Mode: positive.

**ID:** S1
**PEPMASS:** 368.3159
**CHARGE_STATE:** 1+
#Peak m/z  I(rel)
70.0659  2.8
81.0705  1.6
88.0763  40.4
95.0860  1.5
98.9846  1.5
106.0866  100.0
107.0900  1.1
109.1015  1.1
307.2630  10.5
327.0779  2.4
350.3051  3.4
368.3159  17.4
Probably FA 18:2 amide of diethanolamine, C22H41NO3, as [M+H]+. Estimated probability 0.70. RT = 50.5 min.
Peak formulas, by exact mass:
368.3159 precursor
307.2630 C20H35O2+ (C2H7NO lost)
106.0866 C4H12NO2+
88.0763 C4H10NO+

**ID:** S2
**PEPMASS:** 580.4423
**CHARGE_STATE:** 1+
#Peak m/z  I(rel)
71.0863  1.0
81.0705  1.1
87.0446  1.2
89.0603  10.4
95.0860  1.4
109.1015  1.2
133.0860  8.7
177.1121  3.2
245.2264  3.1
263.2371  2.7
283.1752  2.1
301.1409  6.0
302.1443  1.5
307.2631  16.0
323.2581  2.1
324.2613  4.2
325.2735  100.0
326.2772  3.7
Ion C30H62NO9+, likely [M+NH4]+ of C30H58O9; structure open. Some main peaks are unassigned, so the spectrum may be mixed. RT = 50.6 min

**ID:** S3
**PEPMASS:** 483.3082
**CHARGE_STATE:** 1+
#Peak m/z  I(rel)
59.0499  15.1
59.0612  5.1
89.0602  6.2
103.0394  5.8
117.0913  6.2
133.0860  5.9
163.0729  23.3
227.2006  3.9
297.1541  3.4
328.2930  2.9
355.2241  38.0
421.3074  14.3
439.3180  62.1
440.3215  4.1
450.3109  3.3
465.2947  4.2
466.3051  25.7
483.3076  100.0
Ion C28H44NaO5+, likely [M+Na]+ of C28H44O5; structure open. Estimated probability 0.76. RT = 50.7 min.
Peak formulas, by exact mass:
483.3076 precursor
466.3051 C28H43NaO4+•
439.3180 C27H44NaO3+ (CO2 lost)
421.3074 C27H42NaO2+ (CH2O3 lost)
355.2241 C21H32NaO3+
227.2006 C14H27O2+
163.0729 C8H12NaO2+
117.0913 C6H13O2+
103.0394 C4H7O3+
59.0499 C3H7O+

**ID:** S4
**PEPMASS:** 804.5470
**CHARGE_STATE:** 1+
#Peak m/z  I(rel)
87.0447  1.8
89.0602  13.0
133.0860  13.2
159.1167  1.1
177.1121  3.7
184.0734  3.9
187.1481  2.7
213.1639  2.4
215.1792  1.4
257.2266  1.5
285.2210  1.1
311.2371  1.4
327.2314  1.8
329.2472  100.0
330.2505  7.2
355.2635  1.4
Fragments with one fitting formula: 133.0860 C6H13O3+, 89.0602 C4H9O2+. RT = 50.7 min

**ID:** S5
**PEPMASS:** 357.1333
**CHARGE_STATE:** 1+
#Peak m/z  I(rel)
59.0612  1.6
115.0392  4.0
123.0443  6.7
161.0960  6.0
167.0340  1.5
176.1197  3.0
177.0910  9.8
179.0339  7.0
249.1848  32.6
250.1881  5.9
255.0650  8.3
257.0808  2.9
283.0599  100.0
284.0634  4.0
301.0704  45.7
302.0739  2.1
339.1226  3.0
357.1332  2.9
Ion C20H21O6+, likely [M+H]+ of C20H20O6; structure open. Estimated probability 0.85. RT = 50.8 min.
Peak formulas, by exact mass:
357.1332 precursor
301.0704 C16H13O6+ (C4H8 lost)
283.0599 C16H11O5+ (C4H10O lost)
255.0650 C15H11O4+
179.0339 C9H7O4+
177.0910 C11H13O2+
161.0960 C11H13O+
123.0443 C7H7O2+
115.0392 C5H7O3+

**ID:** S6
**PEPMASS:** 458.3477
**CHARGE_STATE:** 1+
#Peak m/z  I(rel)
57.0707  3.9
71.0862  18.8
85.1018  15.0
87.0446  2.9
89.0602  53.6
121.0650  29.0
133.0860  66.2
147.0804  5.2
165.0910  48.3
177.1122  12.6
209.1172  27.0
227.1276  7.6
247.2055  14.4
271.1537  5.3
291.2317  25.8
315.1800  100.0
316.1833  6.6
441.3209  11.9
Tentatively CCCCCCCCCc1ccc(OCCOCCOCCOCCOCCO)cc1 or a related isomer (C25H44O6, [M+NH4]+). Estimated probability 0.51. RT = 50.8 min.
Peak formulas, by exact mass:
441.3209 C25H45O6+ (NH3 lost)
315.1800 C16H27O6+
247.2055 C17H27O+
227.1276 C12H19O4+
209.1172 C12H17O3+
165.0910 C10H13O2+
147.0804 C10H11O+
121.0650 C8H9O+
85.1018 C6H13+
71.0862 C5H11+
Candidates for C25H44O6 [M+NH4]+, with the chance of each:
CCCCCCC(C)(C)c1ccc(OCCOCCOCCOCCOCCO)cc1, p=28%
CCCCCCCCCc1ccc(OCCOCCOCCOCCOCCO)cc1, p=14%
other, p=58%

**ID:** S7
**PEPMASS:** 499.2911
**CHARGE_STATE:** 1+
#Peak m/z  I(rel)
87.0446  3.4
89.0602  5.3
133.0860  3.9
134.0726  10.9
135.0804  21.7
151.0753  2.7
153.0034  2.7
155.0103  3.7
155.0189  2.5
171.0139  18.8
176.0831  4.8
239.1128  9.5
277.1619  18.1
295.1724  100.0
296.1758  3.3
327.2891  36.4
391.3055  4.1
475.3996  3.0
Fragments with one fitting formula: 135.0804 C9H11O+, 89.0602 C4H9O2+. RT = 50.9 min

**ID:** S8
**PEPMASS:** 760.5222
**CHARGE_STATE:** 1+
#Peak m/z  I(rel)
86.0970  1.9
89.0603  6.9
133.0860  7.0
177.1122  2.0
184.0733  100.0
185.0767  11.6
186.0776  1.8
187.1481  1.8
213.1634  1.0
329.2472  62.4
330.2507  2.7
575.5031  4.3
Fragments with one fitting formula: 133.0860 C6H13O3+, 89.0603 C4H9O2+. RT = 50.9 min

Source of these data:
Sample origin: Aspergillus nidulans
Acquired on: Q Exactive
Preparation in this study: Organic solvent extracts of fungal cultures analysed by LC-MS/MS on a Q Exactive.
Extract: organic solvent extract
Genotype: wild type
Strain: FGSC A4
Title: Effect of HDAC inhibition on metabolome of Aspergillus nidulans and discovery of many aspercryptins
Tags: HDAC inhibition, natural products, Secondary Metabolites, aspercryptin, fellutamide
